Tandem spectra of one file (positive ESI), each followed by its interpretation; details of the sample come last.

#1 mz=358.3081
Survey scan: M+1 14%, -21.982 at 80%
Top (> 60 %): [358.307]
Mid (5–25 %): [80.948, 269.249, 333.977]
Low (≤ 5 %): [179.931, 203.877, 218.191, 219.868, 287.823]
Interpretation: The ion is C22H41NNaO+. Another ion of the same compound would help confirm this. Observed at 16.8 min. CE 32.

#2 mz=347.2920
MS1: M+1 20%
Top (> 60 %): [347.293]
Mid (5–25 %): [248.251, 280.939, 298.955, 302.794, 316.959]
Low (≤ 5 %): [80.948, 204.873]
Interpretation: The ion is C21H40NaO2+. Another ion of the same compound would help confirm this. Observed at 16.8 min. CE 32.

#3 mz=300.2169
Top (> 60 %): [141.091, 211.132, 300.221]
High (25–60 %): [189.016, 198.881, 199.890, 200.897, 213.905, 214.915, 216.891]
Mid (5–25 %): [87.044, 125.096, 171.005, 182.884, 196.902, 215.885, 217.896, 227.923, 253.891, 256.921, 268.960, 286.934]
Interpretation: By mass alone: 141.091 C8H13O2+, 125.096 C8H13O+, 87.044 C4H7O2+. The spectrum may be mixed. Observed at 16.9 min. CE 32.

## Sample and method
Mass spectrometer: Thermo Q Exactive HF-X Orbitrap
Run type: pooled QC
Sample: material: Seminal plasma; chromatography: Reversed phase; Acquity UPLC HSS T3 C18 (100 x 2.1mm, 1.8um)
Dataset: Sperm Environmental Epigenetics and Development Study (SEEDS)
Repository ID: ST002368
